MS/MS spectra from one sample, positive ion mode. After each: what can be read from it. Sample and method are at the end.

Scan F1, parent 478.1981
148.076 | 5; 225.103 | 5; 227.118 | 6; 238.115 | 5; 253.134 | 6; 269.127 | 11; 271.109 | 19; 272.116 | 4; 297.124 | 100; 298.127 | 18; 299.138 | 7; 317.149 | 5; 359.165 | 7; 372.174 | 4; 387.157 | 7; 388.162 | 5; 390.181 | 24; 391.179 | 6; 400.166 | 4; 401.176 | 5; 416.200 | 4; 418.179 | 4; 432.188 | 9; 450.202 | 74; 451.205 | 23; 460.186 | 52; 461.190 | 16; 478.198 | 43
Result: Composition C26H28N3O6+; not identified further. Eluted at 4.3 min.

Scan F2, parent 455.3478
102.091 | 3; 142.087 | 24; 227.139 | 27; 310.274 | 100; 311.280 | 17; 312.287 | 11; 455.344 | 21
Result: Small ions: 142.087 C7H12NO2+. Ranked ion formulas (unconfirmed): C25H47N2O5+, score 0.43. Eluted at 4.9 min.

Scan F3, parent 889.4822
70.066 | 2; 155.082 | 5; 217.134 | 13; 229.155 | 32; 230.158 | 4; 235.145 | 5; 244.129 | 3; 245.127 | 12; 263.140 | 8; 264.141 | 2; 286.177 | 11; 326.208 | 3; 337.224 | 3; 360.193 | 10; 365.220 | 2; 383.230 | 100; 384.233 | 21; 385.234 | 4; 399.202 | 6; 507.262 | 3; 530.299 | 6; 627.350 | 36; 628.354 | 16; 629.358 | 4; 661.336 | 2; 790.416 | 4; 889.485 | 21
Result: Tentatively CCC(C)C(NC(=O)C1CCCN1C(=O)CNC(=O)C1CCCN1C(=O)C(Cc1ccccc1)NC(=O)C1CCCN1C(=O)C(Cc1ccc(O)cc1)NC(=O)C(N)C(C)C)C(=O)O or a related isomer (C46H64N8O10, [M+H]+). Eluted at 3.5 min.
Assigned peaks: 155.082 = C7H11N2O2+; 217.134 = C13H17N2O+; 229.155 = C11H21N2O3+; 235.145 = C13H19N2O2+; 245.127 = C10H13N8+; 263.140 = C14H19N2O3+; 286.177 = C13H24N3O4+; 889.485 = precursor
Candidates for C46H64N8O10 [M+H]+, with the chance of each: CCC(C)C(NC(=O)C1CCCN1C(=O)CNC(=O)C1CCCN1C(=O)C(Cc1ccccc1)NC(=O)C1CCCN1C(=O)C(Cc1ccc(O)cc1)NC(=O)C(N)C(C)C)C(=O)O: 38%; other: 62%

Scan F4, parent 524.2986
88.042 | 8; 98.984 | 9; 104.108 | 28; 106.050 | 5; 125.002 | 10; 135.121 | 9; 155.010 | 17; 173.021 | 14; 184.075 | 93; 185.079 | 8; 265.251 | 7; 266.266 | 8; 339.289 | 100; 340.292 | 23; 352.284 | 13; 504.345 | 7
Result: A weak lead: LPS 18:1, C24H46NO9P, [M+H]+. Eluted at 5.2 min.
Assigned peaks: 98.984 = H4O4P+; 104.108 = C5H14NO+; 106.050 = C3H8NO3+; 155.010 = C3H8O5P+; 173.021 = C3H10O6P+; 184.075 = C5H15NO4P+; 339.289 = C21H39O3+

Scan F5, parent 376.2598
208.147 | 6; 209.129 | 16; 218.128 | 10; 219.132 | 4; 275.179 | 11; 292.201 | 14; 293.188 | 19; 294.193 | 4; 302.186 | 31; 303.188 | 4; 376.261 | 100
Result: [M+H]+ of C21H33N3O3; best candidate, uncertain: CC(C)(C)C(=O)Nc1cc(NC(=O)C(C)(C)C)cc(NC(=O)C(C)(C)C)c1. Eluted at 4.6 min.
Assigned peaks: 208.147 = C13H20O2+•; 209.129 = C11H17N2O2+; 293.188 = C16H25N2O3+ loss of C5H9N; 302.186 = C17H24N3O2+ loss of C4H10O; 376.261 = precursor
Candidates for C21H33N3O3 [M+H]+, with the chance of each: CC(C)(C)C(=O)Nc1cc(NC(=O)C(C)(C)C)cc(NC(=O)C(C)(C)C)c1: 69%; other: 31%

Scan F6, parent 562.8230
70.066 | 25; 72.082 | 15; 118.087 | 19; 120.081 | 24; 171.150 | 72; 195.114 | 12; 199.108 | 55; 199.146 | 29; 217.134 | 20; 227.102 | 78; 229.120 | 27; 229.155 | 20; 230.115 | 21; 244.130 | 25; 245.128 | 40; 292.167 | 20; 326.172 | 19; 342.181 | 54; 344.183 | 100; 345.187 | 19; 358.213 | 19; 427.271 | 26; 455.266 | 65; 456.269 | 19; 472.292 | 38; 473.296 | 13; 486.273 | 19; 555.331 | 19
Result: Small ions: 171.150 C9H19N2O+, 120.081 C8H10N+, 118.087 C5H12NO2+. Commonly read as 120.081 (phenylalanine immonium), though other structures fit. Eluted at 3.5 min.

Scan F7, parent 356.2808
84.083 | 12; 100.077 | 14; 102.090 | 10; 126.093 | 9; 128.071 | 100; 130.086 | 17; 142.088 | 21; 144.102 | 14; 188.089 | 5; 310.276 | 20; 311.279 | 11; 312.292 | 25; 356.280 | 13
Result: Tentatively 1-(3-dodecoxy-3-oxopropyl)pyrrolidine-2-carboxylic acid, CCCCCCCCCCCCOC(=O)CCN1CCCC1C(=O)O or a related isomer (C20H37NO4, [M+H]+). Eluted at 4.8 min.
Assigned peaks: 100.077 = C5H10NO+; 128.071 = C6H10NO2+; 130.086 = C6H12NO2+; 142.088 = C7H12NO2+; 144.102 = C7H14NO2+; 310.276 = C19H36NO2+ loss of CH2O2; 312.292 = C19H38NO2+ loss of CO2; 356.280 = precursor
Candidates for C20H37NO4 [M+H]+, with the chance of each: 1-(3-dodecoxy-3-oxopropyl)pyrrolidine-2-carboxylic acid, CCCCCCCCCCCCOC(=O)CCN1CCCC1C(=O)O: 69%; other: 31%

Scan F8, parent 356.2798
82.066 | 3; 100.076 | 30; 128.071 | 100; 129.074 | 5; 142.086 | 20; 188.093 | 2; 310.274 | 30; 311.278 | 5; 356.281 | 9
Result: [M+H]+ of C20H37NO4; probably 1-(3-dodecoxy-3-oxopropyl)pyrrolidine-2-carboxylic acid, CCCCCCCCCCCCOC(=O)CCN1CCCC1C(=O)O or a near isomer. Eluted at 4.8 min.
Assigned peaks: 100.076 = C5H10NO+; 128.071 = C6H10NO2+; 142.086 = C7H12NO2+; 310.274 = C19H36NO2+ loss of CH2O2; 356.281 = precursor
Candidates for C20H37NO4 [M+H]+, with the chance of each: 1-(3-dodecoxy-3-oxopropyl)pyrrolidine-2-carboxylic acid, CCCCCCCCCCCCOC(=O)CCN1CCCC1C(=O)O: 72%; other: 28%

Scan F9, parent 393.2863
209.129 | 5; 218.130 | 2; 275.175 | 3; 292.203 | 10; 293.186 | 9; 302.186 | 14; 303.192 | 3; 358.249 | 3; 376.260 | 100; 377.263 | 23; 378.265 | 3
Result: [M+NH4]+ of C21H33N3O3; best candidate, uncertain: CC(C)(C)C(=O)Nc1cc(NC(=O)C(C)(C)C)cc(NC(=O)C(C)(C)C)c1. Eluted at 4.5 min.
Assigned peaks: 209.129 = C11H17N2O2+; 292.203 = C16H26N3O2+; 293.186 = C16H25N2O3+; 376.260 = C21H34N3O3+ loss of NH3
Candidates for C21H33N3O3 [M+NH4]+, with the chance of each: CC(C)(C)C(=O)Nc1cc(NC(=O)C(C)(C)C)cc(NC(=O)C(C)(C)C)c1: 67%; N-[3,5-bis(2-methylbutanoylamino)phenyl]-2-methylbutanamide, CCC(C)C(=O)Nc1cc(NC(=O)C(C)CC)cc(NC(=O)C(C)CC)c1: 5%; other: 28%

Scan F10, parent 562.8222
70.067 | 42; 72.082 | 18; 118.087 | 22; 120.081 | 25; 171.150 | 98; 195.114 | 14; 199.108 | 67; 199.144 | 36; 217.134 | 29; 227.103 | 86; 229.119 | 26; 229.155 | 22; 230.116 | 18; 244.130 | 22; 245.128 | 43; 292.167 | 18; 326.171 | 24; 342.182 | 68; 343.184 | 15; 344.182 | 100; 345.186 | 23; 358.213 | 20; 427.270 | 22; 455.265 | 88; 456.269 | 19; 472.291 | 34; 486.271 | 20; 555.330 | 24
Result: Small ions: 171.150 C9H19N2O+, 120.081 C8H10N+. Commonly read as 120.081 (phenylalanine immonium), though other structures fit. Eluted at 3.5 min.

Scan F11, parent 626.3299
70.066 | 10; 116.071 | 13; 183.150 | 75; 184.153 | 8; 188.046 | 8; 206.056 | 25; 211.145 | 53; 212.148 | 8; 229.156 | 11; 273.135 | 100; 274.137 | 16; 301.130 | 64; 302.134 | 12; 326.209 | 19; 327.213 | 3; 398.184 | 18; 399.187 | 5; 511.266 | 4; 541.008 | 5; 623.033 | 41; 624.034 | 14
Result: C31H44N7O7+; most likely C31H43N7O7 as [M+H]+. No structure assigned. Eluted at 4.0 min.
Assigned peaks: 116.071 = C5H10NO2+; 183.150 = C10H19N2O+; 188.046 = C9H6N3O2+; 206.056 = C9H8N3O3+; 211.145 = C11H19N2O2+; 229.156 = C11H21N2O3+; 398.184 = C20H24N5O4+; 511.266 = C26H35N6O5+

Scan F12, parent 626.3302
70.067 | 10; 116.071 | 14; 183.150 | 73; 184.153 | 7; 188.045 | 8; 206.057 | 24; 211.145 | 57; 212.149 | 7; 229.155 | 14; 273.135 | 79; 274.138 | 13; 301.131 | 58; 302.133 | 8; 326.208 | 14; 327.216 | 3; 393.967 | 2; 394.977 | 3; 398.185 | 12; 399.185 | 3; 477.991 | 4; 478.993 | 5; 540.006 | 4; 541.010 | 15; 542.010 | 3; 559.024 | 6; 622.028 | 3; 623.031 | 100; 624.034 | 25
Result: C31H44N7O7+; most likely C31H43N7O7 as [M+H]+. No structure assigned. Eluted at 4.0 min.
Assigned peaks: 116.071 = C5H10NO2+; 183.150 = C10H19N2O+; 206.057 = C9H8N3O3+; 211.145 = C11H19N2O2+; 229.155 = C11H21N2O3+; 301.131 = C15H17N4O3+; 326.208 = C16H28N3O4+

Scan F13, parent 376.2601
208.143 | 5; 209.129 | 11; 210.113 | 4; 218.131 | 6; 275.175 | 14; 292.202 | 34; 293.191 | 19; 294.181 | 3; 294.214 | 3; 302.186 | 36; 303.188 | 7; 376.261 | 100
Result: Composition C21H34N3O3+; not identified further. A better scan would help confirm this. Eluted at 4.6 min.

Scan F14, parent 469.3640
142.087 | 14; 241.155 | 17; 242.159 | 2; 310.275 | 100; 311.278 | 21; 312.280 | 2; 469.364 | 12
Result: Ranked ion formulas (unconfirmed): C26H49N2O5+, score 0.57. Under C26H49N2O5+: fragment formulas: 310.275 C19H36NO2+, 241.155 C12H21N2O3+, 142.087 C7H12NO2+. Eluted at 5.0 min.

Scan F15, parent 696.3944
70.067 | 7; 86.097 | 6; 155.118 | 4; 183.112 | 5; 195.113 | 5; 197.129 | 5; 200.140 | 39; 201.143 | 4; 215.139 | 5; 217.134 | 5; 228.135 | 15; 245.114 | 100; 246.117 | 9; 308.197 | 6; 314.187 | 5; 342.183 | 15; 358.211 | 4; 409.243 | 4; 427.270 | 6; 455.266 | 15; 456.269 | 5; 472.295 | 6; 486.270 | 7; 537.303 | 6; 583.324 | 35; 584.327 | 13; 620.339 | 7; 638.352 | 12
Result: C32H54N7O10+; most likely C32H53N7O10 as [M+H]+. No structure assigned. A better scan would help confirm this. Eluted at 3.6 min.
Assigned peaks: 86.097 = C5H12N+; 155.118 = C8H15N2O+; 195.113 = C10H15N2O2+; 197.129 = C10H17N2O2+; 200.140 = C9H18N3O2+; 215.139 = C10H19N2O3+; 217.134 = C13H17N2O+; 228.135 = C10H18N3O3+; 245.114 = C10H17N2O5+; 308.197 = C16H26N3O3+; 314.187 = C18H24N3O2+; 342.183 = C19H24N3O3+; 472.295 = C25H38N5O4+; 638.352 = C29H48N7O9+ loss of C3H6O

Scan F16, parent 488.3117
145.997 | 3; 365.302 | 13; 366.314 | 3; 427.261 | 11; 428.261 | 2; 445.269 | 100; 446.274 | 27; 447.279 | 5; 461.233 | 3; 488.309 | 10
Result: A weak lead: LPE O-18:1, C23H48NO6P, [M+Na]+. A better scan would help confirm this. Eluted at 5.2 min.
Assigned peaks: 427.261 = C21H41NaO5P+ loss of C2H7NO; 445.269 = C21H43NaO6P+ loss of C2H5N; 488.309 = precursor

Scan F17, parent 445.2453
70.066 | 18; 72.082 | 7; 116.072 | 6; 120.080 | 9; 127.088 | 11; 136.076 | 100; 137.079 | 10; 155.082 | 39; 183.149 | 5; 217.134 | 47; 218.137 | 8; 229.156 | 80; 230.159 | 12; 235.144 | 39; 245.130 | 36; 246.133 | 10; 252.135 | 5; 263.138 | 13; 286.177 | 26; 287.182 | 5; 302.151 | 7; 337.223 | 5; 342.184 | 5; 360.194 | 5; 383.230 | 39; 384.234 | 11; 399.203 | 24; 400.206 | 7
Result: Neutral losses: C2H6O to 399.203. Small ions: 155.082 C7H11N2O2+, 127.088 C6H11N2O+, 116.072 C5H10NO2+. Ranked ion formulas (unconfirmed): C23H33N4O5+, score 0.16. Eluted at 3.4 min.

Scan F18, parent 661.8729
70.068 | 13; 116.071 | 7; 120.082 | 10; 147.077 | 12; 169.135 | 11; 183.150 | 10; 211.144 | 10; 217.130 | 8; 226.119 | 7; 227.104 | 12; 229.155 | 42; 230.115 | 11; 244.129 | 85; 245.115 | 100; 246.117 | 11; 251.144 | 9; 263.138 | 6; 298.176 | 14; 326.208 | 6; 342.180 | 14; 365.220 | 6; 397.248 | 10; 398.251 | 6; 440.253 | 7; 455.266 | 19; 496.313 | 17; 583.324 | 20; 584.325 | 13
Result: Small ions: 169.135 C9H17N2O+, 147.077 C5H11N2O3+, 120.082 C8H10N+, 116.071 C5H10NO2+. Eluted at 3.5 min.

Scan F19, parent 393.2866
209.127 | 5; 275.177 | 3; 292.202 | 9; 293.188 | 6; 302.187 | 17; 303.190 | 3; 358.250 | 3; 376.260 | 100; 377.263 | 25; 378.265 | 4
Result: [M+NH4]+ of C21H33N3O3; best candidate, uncertain: CC(C)(C)C(=O)Nc1cc(NC(=O)C(C)(C)C)cc(NC(=O)C(C)(C)C)c1. Likely class: Benzene and substituted derivatives. Eluted at 4.5 min.
Assigned peaks: 292.202 = C16H26N3O2+; 293.188 = C16H25N2O3+; 376.260 = C21H34N3O3+ loss of NH3
Candidates for C21H33N3O3 [M+NH4]+, with the chance of each: CC(C)(C)C(=O)Nc1cc(NC(=O)C(C)(C)C)cc(NC(=O)C(C)(C)C)c1: 67%; N-[3,5-bis(2-methylbutanoylamino)phenyl]-2-methylbutanamide, CCC(C)C(=O)Nc1cc(NC(=O)C(C)CC)cc(NC(=O)C(C)CC)c1: 5%; other: 28%

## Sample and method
Source: Escherichia coli
Mass spectrometer: impact HD
Sample: strain: BL21; extract: methanol-water (4:1)
Study: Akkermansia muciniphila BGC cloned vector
